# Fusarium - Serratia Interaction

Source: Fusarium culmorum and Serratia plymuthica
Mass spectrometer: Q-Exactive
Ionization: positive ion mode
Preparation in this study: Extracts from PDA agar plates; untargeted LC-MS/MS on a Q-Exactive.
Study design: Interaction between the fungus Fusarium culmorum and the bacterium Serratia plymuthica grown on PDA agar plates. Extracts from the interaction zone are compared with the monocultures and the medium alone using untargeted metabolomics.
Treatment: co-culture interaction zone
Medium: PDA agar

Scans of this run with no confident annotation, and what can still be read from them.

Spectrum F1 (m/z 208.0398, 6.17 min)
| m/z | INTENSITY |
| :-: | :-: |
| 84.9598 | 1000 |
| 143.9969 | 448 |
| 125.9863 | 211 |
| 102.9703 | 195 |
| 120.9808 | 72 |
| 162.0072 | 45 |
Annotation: Likely calcium adduct ion: CaC7H10N3O2+. Estimated probability 0.80.

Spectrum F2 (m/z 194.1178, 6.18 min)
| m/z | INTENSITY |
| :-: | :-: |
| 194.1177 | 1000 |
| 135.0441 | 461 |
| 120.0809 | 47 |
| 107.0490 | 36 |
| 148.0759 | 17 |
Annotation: [M]+ of C11H16NO2; a weak lead is (4-carboxyphenyl)methyl-trimethylazanium, C[N+](C)(C)Cc1ccc(C(=O)O)cc1 or something close to it. Estimated probability 0.52.
Possible structures for C11H16NO2 [M]+ (probability): (4-carboxyphenyl)methyl-trimethylazanium, C[N+](C)(C)Cc1ccc(C(=O)O)cc1 (33%) | (3-carboxyphenyl)methyl-trimethylazanium, C[N+](C)(C)Cc1cccc(C(=O)O)c1 (6%) | something else (61%)
Peak formulas, by exact mass: m/z 194.1177 C11H16NO2+ precursor | m/z 135.0441 C8H7O2+ loss of C3H9N | m/z 120.0809 C8H10N+ loss of C3H6O2 | m/z 107.0490 C7H7O+ loss of C4H9NO

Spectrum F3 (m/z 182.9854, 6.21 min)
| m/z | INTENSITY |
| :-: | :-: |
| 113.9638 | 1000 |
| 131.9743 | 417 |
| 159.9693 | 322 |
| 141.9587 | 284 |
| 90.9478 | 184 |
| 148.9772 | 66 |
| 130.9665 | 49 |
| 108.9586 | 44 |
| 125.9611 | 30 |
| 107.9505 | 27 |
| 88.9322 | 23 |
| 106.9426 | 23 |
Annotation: Likely inorganic or metal-containing ion. Estimated probability 0.80.

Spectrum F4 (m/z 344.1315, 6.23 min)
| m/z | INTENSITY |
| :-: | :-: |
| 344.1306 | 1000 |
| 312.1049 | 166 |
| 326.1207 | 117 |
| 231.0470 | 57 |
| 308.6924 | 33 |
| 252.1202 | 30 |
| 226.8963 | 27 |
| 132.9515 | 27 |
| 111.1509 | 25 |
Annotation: Best ion formula, uncertain: C13H23NNaO8+. This scan alone may not settle the call. Estimated probability 0.66.
Peak formulas, by exact mass: m/z 344.1306 C13H23NNaO8+ precursor | m/z 326.1207 C13H21NNaO7+ loss of H2O | m/z 312.1049 C12H19NNaO7+ loss of CH4O | m/z 252.1202 C11H19NNaO4+ loss of C2H4O4 | m/z 231.0470 C7H12NaO7+

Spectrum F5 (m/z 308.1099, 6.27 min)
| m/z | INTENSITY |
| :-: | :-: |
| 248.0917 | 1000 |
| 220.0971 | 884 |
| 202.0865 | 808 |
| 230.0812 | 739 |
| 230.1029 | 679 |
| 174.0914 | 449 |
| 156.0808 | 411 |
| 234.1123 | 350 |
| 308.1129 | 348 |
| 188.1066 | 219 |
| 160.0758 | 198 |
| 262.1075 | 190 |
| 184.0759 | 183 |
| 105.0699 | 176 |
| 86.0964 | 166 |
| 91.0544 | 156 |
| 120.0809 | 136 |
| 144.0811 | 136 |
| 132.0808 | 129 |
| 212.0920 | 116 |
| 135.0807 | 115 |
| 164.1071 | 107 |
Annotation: Likely calcium adduct ion: CaC7H23N3O6Na+. Estimated probability 0.54.

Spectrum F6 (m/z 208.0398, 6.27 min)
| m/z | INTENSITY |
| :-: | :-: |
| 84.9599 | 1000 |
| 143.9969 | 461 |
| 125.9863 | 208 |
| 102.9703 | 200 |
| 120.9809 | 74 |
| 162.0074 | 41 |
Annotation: Likely calcium adduct ion: CaC7H10N3O2+. Estimated probability 0.80.

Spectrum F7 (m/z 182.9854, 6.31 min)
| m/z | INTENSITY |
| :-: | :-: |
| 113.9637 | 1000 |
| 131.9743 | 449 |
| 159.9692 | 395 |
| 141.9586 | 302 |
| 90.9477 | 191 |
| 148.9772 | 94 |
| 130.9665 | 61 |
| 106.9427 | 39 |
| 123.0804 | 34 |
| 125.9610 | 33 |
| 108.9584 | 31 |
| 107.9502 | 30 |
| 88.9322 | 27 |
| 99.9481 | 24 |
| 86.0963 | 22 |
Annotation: Likely inorganic or metal-containing ion. Estimated probability 0.80.

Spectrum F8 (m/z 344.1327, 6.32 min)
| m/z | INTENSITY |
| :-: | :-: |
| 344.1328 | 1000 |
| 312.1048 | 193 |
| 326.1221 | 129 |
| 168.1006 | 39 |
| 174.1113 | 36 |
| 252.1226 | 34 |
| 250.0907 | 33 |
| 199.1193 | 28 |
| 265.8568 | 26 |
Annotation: C13H23NNaO8+; most likely C13H23NO8 as [M+Na]+. No structure assigned. This scan alone may not settle the call. Estimated probability 0.82.
Peak formulas, by exact mass: m/z 344.1328 C13H23NNaO8+ precursor | m/z 326.1221 C13H21NNaO7+ loss of H2O | m/z 312.1048 C12H19NNaO7+ loss of CH4O | m/z 252.1226 C13H18NO4+ loss of H5NaO4 | m/z 250.0907 C7H17NNaO7+ loss of C6H6O | m/z 168.1006 C7H15NNaO2+

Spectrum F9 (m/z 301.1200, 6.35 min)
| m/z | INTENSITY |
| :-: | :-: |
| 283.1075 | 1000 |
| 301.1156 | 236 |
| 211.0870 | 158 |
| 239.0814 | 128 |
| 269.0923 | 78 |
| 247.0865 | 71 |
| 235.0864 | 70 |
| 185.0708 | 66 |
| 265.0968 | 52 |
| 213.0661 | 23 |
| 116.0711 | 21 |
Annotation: Tentatively 3,4,5-trihydroxy-1-(9H-pyrido[3,4-b]indol-1-yl)pentan-1-one, O=C(CC(O)C(O)CO)c1nccc2c1[nH]c1ccccc12 (C16H16N2O4, [M+H]+). Estimated probability 0.63.
Possible structures for C16H16N2O4 [M+H]+ (probability): 3,4,5-trihydroxy-1-(9H-pyrido[3,4-b]indol-1-yl)pentan-1-one, O=C(CC(O)C(O)CO)c1nccc2c1[nH]c1ccccc12 (63%) | 3,4,5-trihydroxy-2-(9H-pyrido[3,4-b]indol-1-yl)pentanal, O=CC(c1nccc2c1[nH]c1ccccc12)C(O)C(O)CO (3%) | something else (34%)
Peak formulas, by exact mass: m/z 301.1156 C16H17N2O4+ precursor | m/z 283.1075 C16H15N2O3+ loss of H2O | m/z 269.0923 C15H13N2O3+ loss of CH4O | m/z 265.0968 C16H13N2O2+ loss of 2 H2O | m/z 247.0865 C16H11N2O+ loss of 3 H2O | m/z 239.0814 C14H11N2O2+ loss of C2H6O2 | m/z 235.0864 C15H11N2O+ loss of CH6O3 | m/z 211.0870 C13H11N2O+ loss of C3H6O3 | m/z 185.0708 C11H9N2O+

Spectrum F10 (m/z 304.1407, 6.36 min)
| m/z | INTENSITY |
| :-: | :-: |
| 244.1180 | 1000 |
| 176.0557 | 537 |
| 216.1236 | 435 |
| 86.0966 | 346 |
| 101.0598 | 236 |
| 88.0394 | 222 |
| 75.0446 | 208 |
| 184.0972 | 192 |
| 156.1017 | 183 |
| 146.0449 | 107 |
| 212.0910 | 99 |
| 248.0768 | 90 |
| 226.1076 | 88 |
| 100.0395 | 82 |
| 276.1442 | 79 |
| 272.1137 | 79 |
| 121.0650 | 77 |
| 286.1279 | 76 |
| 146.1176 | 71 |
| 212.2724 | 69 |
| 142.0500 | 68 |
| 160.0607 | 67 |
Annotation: Best ion formula, uncertain: C13H22NO7+. Estimated probability 0.51.
Peak formulas, by exact mass: m/z 286.1279 C13H20NO6+ loss of H2O | m/z 276.1442 C12H22NO6+ loss of CO | m/z 272.1137 C12H18NO6+ loss of CH4O | m/z 248.0768 C9H14NO7+ loss of C4H8 | m/z 244.1180 C11H18NO5+ loss of C2H4O2 | m/z 226.1076 C11H16NO4+ loss of C2H6O3 | m/z 216.1236 C10H18NO4+ loss of C3H4O3 | m/z 212.0910 C10H14NO4+ loss of C3H8O3 | m/z 184.0972 C9H14NO3+ | m/z 176.0557 C6H10NO5+ | m/z 160.0607 C6H10NO4+ | m/z 156.1017 C8H14NO2+ | m/z 146.1176 C7H16NO2+ | m/z 146.0449 C5H8NO4+ | m/z 142.0500 C6H8NO3+ | m/z 121.0650 C8H9O+ | m/z 101.0598 C5H9O2+ | m/z 100.0395 C4H6NO2+ | m/z 88.0394 C3H6NO2+ | m/z 86.0966 C5H12N+ | m/z 75.0446 C3H7O2+

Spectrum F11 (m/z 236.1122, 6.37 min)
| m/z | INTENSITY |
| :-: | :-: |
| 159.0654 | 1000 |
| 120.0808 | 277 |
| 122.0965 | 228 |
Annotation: Best ion formula, uncertain: C9H18NO6+. This scan alone may not settle the call. Estimated probability 0.71.
Peak formulas, by exact mass: m/z 159.0654 C7H11O4+ loss of C2H7NO2

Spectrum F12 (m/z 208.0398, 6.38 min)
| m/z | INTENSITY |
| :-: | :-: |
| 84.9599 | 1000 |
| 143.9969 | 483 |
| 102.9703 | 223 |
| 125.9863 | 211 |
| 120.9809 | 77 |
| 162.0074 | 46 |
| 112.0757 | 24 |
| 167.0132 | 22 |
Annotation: Likely calcium adduct ion: CaC7H10N3O2+. Estimated probability 0.80.

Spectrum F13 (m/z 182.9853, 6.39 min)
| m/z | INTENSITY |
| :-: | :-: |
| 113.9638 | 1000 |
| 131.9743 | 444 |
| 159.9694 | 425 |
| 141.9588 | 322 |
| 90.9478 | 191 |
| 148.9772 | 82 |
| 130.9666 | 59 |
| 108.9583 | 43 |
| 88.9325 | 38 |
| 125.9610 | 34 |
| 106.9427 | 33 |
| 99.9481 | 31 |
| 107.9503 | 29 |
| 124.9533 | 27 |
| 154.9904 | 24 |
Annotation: Likely iron adduct ion: FeC5H7N2O2+. Estimated probability 0.91.

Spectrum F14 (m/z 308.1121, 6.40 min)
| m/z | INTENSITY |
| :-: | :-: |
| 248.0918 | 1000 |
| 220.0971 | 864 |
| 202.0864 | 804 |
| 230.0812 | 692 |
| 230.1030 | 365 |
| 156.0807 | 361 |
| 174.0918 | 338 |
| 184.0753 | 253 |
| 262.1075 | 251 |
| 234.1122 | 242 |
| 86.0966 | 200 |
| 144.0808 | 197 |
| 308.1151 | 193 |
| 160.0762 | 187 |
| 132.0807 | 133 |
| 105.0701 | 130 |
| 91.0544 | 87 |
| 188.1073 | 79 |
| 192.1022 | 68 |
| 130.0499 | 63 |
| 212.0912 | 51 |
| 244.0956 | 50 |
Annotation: Likely calcium adduct ion: CaC7H23N3O6Na+. Estimated probability 0.54.

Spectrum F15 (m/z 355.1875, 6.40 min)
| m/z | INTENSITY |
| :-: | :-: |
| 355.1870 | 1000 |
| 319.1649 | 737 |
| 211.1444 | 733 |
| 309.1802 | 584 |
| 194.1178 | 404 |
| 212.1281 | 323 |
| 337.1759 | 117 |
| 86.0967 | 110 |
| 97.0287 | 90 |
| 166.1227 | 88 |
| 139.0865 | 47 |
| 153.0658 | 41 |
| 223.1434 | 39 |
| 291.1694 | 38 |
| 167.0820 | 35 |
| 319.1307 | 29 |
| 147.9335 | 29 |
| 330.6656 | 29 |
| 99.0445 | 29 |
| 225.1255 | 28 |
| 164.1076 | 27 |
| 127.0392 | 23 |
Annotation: C17H27N2O6+; most likely C17H26N2O6 as [M+H]+. No structure assigned. Estimated probability 0.83.
Possible structures for C17H26N2O6 [M+H]+ (probability): CC(C)CC1C(=O)N2CCCC2C2(O)OC(C(=O)O)(C(C)C)C(=O)N12 (27%) | something else (73%)
Peak formulas, by exact mass: m/z 355.1870 C17H27N2O6+ precursor | m/z 337.1759 C17H25N2O5+ loss of H2O | m/z 319.1649 C17H23N2O4+ loss of 2 H2O | m/z 309.1802 C16H25N2O4+ loss of CH2O2 | m/z 291.1694 C16H23N2O3+ loss of CH2O2 + H2O | m/z 223.1434 C12H19N2O2+ | m/z 212.1281 C11H18NO3+ | m/z 211.1444 C11H19N2O2+ | m/z 194.1178 C11H16NO2+ | m/z 167.0820 C8H11N2O2+ | m/z 166.1227 C10H16NO+ | m/z 153.0658 C7H9N2O2+ | m/z 139.0865 C7H11N2O+ | m/z 97.0287 C5H5O2+ | m/z 86.0967 C5H12N+

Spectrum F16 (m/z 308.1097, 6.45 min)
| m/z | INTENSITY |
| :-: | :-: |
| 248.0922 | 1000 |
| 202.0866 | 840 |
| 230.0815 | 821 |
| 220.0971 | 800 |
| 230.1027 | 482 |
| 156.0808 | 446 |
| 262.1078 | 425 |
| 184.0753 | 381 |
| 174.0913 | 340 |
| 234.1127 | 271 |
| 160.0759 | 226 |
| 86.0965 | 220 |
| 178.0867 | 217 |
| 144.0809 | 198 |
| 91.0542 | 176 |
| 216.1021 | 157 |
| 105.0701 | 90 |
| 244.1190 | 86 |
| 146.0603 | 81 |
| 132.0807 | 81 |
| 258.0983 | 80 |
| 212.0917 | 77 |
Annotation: Likely calcium adduct ion: CaC7H23N3O6Na+. Estimated probability 0.54.

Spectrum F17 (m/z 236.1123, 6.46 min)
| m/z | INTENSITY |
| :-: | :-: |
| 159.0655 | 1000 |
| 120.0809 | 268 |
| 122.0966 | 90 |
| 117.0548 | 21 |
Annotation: Best ion formula, uncertain: C9H18NO6+. This scan alone may not settle the call. Estimated probability 0.78.
Peak formulas, by exact mass: m/z 159.0655 C7H11O4+ loss of C2H7NO2

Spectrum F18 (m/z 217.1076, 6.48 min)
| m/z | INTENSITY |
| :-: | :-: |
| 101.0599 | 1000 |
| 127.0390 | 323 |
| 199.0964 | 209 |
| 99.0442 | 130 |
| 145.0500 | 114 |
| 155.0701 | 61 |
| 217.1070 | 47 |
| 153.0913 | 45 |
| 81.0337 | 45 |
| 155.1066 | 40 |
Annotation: Best ion formula, uncertain: C10H17O5+. Estimated probability 0.51.
Peak formulas, by exact mass: m/z 217.1070 C10H17O5+ precursor | m/z 199.0964 C10H15O4+ loss of H2O | m/z 155.1066 C9H15O2+ loss of CH2O3 | m/z 155.0701 C8H11O3+ loss of C2H6O2 | m/z 153.0913 C9H13O2+ loss of CH2O2 + H2O | m/z 145.0500 C6H9O4+ loss of C4H8O | m/z 127.0390 C6H7O3+ loss of C4H10O2 | m/z 101.0599 C5H9O2+ | m/z 99.0442 C5H7O2+ | m/z 81.0337 C5H5O+

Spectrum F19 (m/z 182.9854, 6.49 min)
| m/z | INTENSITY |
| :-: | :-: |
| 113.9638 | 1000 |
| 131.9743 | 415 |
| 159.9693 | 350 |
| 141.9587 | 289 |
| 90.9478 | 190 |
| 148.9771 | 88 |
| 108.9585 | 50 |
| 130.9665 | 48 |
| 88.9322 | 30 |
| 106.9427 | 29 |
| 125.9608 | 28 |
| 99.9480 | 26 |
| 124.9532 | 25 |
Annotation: Likely inorganic or metal-containing ion. Estimated probability 0.80.

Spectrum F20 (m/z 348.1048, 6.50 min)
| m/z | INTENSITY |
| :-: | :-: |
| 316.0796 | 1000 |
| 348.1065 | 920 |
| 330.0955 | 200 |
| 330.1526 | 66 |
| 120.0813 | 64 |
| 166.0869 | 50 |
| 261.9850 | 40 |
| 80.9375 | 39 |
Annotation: Losses from the precursor: H2O to 330.0955, CH4O to 316.0796. Tentative formulas, best first: C10H23NO10P+, score 0.50; C12H18N3O9+, score 0.31. The first would be C10H22NO10P as [M+H]+. If C10H23NO10P+: peaks explained: 330.0955 C10H21NO9P+, 316.0796 C9H19NO9P+, 166.0869 C9H12NO2+, 120.0813 C8H10N+.

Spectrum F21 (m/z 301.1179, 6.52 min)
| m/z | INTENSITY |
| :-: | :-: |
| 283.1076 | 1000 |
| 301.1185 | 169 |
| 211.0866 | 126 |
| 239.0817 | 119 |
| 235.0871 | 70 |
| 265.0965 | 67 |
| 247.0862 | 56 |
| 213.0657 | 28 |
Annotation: Tentatively 3,4,5-trihydroxy-1-(9H-pyrido[3,4-b]indol-1-yl)pentan-1-one, O=C(CC(O)C(O)CO)c1nccc2c1[nH]c1ccccc12 (C16H16N2O4, [M+H]+). Estimated probability 0.64.
Possible structures for C16H16N2O4 [M+H]+ (probability): 3,4,5-trihydroxy-1-(9H-pyrido[3,4-b]indol-1-yl)pentan-1-one, O=C(CC(O)C(O)CO)c1nccc2c1[nH]c1ccccc12 (64%) | 3,4,5-trihydroxy-2-(9H-pyrido[3,4-b]indol-1-yl)pentanal, O=CC(c1nccc2c1[nH]c1ccccc12)C(O)C(O)CO (3%) | something else (33%)
Peak formulas, by exact mass: m/z 301.1185 C16H17N2O4+ precursor | m/z 283.1076 C16H15N2O3+ loss of H2O | m/z 265.0965 C16H13N2O2+ loss of 2 H2O | m/z 247.0862 C16H11N2O+ loss of 3 H2O | m/z 239.0817 C14H11N2O2+ loss of C2H6O2 | m/z 235.0871 C15H11N2O+ loss of CH6O3 | m/z 211.0866 C13H11N2O+ loss of C3H6O3

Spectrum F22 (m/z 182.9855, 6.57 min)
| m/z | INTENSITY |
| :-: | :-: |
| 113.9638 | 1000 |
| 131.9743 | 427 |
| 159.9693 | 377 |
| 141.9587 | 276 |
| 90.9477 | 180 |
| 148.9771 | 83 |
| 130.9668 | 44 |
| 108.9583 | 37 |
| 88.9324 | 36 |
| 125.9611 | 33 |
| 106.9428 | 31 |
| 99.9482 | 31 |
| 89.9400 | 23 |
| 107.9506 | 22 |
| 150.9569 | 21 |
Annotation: Likely inorganic or metal-containing ion. Estimated probability 0.80.
